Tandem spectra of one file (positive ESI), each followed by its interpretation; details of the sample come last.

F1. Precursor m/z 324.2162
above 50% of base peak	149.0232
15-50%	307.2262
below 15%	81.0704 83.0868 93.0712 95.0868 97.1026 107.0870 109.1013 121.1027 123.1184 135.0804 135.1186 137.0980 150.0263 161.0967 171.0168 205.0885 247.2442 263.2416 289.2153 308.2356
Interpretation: C18H30NO4+; most likely C18H26O4 as [M+NH4]+. No structure assigned. This scan alone may not settle the call. RT = 5.4 min.
Peak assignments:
  81.0704 C6H9+
  109.1013 C8H13+
  135.0804 C9H11O+ (loss of C9H19NO3)
  149.0232 C8H5O3+ (loss of C10H25NO)

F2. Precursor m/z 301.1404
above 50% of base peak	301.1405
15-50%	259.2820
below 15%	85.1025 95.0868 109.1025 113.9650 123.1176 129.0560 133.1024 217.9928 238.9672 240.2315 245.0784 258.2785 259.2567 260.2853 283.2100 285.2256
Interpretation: Best ion formula, uncertain: C16H22NaO4+. This scan alone may not settle the call. RT = 5.4 min

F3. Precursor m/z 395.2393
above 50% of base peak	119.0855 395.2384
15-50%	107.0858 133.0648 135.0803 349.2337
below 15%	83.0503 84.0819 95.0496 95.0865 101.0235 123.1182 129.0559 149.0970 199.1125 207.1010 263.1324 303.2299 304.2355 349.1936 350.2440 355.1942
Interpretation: Fragments with one fitting formula: 149.0970 C10H13O+, 119.0855 C9H11+, 107.0858 C8H11+, 101.0235 C4H5O3+, 95.0865 C7H11+, 95.0496 C6H7O+. RT = 5.4 min

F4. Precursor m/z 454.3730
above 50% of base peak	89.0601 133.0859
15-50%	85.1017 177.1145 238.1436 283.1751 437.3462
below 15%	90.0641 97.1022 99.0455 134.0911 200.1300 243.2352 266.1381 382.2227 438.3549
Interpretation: [M+NH4]+ of C23H48O7; a weak lead is CCCCCCCCCCCOCCOCCOCCOCCOCCOCCO or something close to it. Class: Organooxygen compounds. RT = 5.4 min.
Peak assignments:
  85.1017 C6H13+
  89.0601 C4H9O2+
  133.0859 C6H13O3+
  177.1145 C11H15NO+•
  283.1751 C12H27O7+ (loss of C11H25N)
  437.3462 C23H49O7+ (loss of NH3)
Structure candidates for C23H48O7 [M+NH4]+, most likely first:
  CCCCCCCCCCCOCCOCCOCCOCCOCCOCCO: 0.64
  other: 0.36

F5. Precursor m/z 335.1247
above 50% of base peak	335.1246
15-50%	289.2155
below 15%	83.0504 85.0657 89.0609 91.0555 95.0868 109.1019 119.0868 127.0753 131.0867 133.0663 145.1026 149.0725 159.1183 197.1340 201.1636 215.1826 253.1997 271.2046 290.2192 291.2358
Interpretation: Ion formula C19H20NaO4+; adduct and structure open. Another ion of the same compound would help confirm this. RT = 5.4 min

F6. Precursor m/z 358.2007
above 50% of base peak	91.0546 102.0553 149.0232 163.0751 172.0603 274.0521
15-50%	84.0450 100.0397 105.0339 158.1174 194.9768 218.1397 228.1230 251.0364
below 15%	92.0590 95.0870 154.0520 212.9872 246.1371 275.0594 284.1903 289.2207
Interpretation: Best ion formula, uncertain: C21H28NO4+. RT = 5.4 min.
Peak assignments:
  84.0450 C4H6NO+
  91.0546 C7H7+
  100.0397 C4H6NO2+
  102.0553 C4H8NO2+
  105.0339 C7H5O+
  149.0232 C8H5O3+
  158.1174 C8H16NO2+
  163.0751 C10H11O2+ (loss of C11H17NO2)
  172.0603 C7H10NO4+ (loss of C14H18)
  218.1397 C10H20NO4+ (loss of C11H8)
  228.1230 C11H18NO4+ (loss of C10H10)

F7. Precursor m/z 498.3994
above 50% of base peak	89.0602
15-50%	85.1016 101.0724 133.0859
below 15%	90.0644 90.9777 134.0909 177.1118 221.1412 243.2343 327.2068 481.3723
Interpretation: [M+NH4]+ of C25H52O8; a weak lead is CCCCCCCCCCCOCCOCCOCCOCCOCCOCCOCCO or something close to it. Class: Organooxygen compounds. RT = 5.4 min.
Peak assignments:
  85.1016 C6H13+
  89.0602 C4H9O2+
  133.0859 C6H13O3+
  177.1118 C8H17O4+
  481.3723 C25H53O8+ (loss of NH3)
Structure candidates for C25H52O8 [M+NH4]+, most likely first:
  CCCCCCCCCCCOCCOCCOCCOCCOCCOCCOCCO: 0.54
  other: 0.46

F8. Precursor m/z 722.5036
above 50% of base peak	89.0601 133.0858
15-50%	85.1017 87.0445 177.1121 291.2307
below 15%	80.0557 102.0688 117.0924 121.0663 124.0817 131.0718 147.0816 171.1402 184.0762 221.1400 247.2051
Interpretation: [M+NH4]+ of C37H68O12; a weak lead is CCCCCCCCCc1ccc(OCCOCCOCCOCCOCCOCCOCCOCCOCCOCCOCCO)cc1 or something close to it. Class: Phenol ethers. RT = 5.4 min.
Peak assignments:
  85.1017 C6H13+
  87.0445 C4H7O2+
  89.0601 C4H9O2+
  133.0858 C6H13O3+
  147.0816 C10H11O+
  177.1121 C8H17O4+
  184.0762 C12H10NO+
  221.1400 C10H21O5+
  247.2051 C17H27O+
Structure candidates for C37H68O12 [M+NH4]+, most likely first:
  CCCCCCCCCc1ccc(OCCOCCOCCOCCOCCOCCOCCOCCOCCOCCOCCO)cc1: 0.37
  CCCCCCC(C)(C)c1ccc(OCCOCCOCCOCCOCCOCCOCCOCCOCCOCCOCCO)cc1: 0.11
  CCC(C)CCC(CC)c1ccc(OCCOCCOCCOCCOCCOCCOCCOCCOCCOCCOCCO)cc1: 0.06
  other: 0.46

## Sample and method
Acquired on: Orbitrap (Q-Exactive)
Study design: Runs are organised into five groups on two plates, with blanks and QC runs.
Run type: blank
